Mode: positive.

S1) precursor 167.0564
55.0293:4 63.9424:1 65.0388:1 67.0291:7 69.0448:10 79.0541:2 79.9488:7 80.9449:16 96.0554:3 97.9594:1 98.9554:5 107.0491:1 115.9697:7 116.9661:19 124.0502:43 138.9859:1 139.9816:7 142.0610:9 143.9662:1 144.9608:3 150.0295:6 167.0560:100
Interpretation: Ion C6H7N4O2+, likely [M+H]+ of C6H6N4O2; structure open.

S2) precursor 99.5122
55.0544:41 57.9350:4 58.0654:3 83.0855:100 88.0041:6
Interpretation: No confident match or formula.

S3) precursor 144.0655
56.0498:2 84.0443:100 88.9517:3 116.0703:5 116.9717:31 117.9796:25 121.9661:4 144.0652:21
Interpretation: Losses from the precursor: C2H4O2 to 84.0443. By mass alone: 84.0443 C4H6NO+.

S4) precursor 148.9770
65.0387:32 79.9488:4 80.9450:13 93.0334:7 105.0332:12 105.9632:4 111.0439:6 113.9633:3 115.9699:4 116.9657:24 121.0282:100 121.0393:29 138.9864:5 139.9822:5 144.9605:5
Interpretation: Unknown.

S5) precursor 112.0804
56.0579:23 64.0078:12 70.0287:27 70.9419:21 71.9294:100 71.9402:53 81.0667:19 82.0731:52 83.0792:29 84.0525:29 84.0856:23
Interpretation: Losses from the precursor: CO to 84.0856.

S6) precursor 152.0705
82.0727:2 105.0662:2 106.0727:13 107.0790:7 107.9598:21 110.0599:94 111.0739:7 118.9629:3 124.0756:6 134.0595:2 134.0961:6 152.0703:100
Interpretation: [M+H]+ of C8H9NO2; best candidate, uncertain: Acetaminophen, CC(=O)Nc1ccc(O)cc1. This spectrum alone may not be enough to confirm it.
Ranked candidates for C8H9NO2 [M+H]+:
- Acetaminophen, CC(=O)Nc1ccc(O)cc1 (0.62)
- none of these (0.38)
Peak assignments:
- 110.0599 C6H8NO+
- 124.0756 C7H10NO+
- 152.0703 precursor

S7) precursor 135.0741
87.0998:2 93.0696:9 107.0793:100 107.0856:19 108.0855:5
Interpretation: Losses from the precursor: CO to 107.0793.

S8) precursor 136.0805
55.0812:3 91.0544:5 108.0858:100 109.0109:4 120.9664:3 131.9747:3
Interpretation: Losses from the precursor: CO to 108.0858.

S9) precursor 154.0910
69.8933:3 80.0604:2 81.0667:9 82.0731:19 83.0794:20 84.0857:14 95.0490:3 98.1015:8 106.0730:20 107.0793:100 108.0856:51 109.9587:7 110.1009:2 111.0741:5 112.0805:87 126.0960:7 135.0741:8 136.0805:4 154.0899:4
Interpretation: Losses from the precursor: C2H2O to 112.0805, CH2O2 to 108.0856.

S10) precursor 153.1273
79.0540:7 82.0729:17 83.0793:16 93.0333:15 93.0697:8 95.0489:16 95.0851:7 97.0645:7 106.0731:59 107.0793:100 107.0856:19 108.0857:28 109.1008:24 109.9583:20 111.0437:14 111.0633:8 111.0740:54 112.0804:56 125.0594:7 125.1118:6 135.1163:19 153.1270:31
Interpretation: Composition C10H17O+; not identified further. Much of the strong signal is not assigned to this ion.

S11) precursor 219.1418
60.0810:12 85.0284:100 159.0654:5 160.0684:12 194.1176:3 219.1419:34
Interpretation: Losses from the precursor: C3H9N to 160.0684. By mass alone: 60.0810 C3H10N+.

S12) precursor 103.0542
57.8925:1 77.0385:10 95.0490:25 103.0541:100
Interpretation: Ion formula probably C8H7+.

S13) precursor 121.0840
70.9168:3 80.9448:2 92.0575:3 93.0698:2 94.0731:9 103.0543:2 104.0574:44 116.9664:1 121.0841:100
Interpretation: Losses from the precursor: NH3 to 104.0574, HCN to 94.0731.

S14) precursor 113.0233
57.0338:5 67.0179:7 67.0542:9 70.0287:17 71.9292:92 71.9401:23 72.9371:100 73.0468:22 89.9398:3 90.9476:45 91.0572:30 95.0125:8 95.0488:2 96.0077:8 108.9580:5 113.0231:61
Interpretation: Ion formula probably C5H5O3+. This spectrum alone may not be enough to confirm it. Much of the strong signal is not assigned to this ion.

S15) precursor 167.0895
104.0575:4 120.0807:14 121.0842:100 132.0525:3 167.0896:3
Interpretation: Losses from the precursor: CH2O2 to 121.0842.

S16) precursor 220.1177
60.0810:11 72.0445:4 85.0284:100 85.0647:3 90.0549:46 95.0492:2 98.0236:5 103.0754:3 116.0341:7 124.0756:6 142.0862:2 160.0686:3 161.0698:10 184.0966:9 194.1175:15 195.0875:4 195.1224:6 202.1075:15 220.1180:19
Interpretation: Ion formula probably C9H18NO5+. This spectrum alone may not be enough to confirm it.
Ranked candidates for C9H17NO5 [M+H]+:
- pantothenic acid, CC(C)(CO)C(O)C(=O)NCCC(=O)O (0.23)
- none of these (0.77)
Peak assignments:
- 60.0810 C3H10N+
- 85.0284 C4H5O2+
- 90.0549 C3H8NO2+
- 98.0236 C4H4NO2+
- 116.0341 C4H6NO3+
- 124.0756 C7H10NO+
- 184.0966 C9H14NO3+
- 202.1075 C9H16NO4+
- 220.1180 precursor

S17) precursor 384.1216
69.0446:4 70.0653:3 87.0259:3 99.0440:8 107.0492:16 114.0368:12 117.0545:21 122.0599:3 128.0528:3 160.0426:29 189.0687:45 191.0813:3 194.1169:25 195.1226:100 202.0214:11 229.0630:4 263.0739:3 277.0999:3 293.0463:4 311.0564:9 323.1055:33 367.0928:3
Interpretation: Ion formula probably C16H22N3O6S+.
Ranked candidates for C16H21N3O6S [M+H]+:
- amoxicilloic acid, CC1(C)SC(C(NC(=O)C(N)c2ccc(O)cc2)C(=O)O)NC1C(=O)O (0.18)
- CC(C)(S)C(N=CC(NC(=O)C(N)c1ccc(O)cc1)C(=O)O)C(=O)O (0.06)
- none of these (0.76)
Peak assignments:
- 99.0440 C5H7O2+
- 107.0492 C7H7O+
- 114.0368 C5H8NS+
- 117.0545 C5H9O3+
- 160.0426 C6H10NO2S+
- 189.0687 C7H13N2O2S+
- 194.1169 C11H16NO2+
- 202.0214 C6H6N2O6+•
- 323.1055 C15H19N2O4S+

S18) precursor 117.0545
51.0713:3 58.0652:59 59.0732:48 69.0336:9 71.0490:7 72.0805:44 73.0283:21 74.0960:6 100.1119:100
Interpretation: Ion formula probably C5H9O3+. Much of the strong signal is not assigned to this ion.

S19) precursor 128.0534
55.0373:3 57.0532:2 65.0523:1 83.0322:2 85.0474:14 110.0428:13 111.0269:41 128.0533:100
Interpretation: Losses from the precursor: NH3 to 111.0269, H2O to 110.0428, HNCO to 85.0474.

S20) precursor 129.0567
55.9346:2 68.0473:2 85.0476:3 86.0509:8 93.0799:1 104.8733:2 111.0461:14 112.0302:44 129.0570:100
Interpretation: Losses from the precursor: NH3 to 112.0302, H2O to 111.0461, HNCO to 86.0509.

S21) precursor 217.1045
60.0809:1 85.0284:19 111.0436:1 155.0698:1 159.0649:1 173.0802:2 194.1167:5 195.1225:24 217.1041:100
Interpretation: By mass alone: 60.0809 C3H10N+.

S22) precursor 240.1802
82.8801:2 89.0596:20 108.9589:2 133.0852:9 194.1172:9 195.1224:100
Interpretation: [M+NH4]+ of C10H22O5; best candidate, uncertain: 3,6,9,12-Tetraoxatetradecan-1-ol, CCOCCOCCOCCOCCO. Likely class: Organooxygen compounds.
Ranked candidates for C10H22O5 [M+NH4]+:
- 3,6,9,12-Tetraoxatetradecan-1-ol, CCOCCOCCOCCOCCO (0.61)
- none of these (0.39)
Peak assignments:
- 89.0596 C4H9O2+
- 195.1224 C8H19O5+
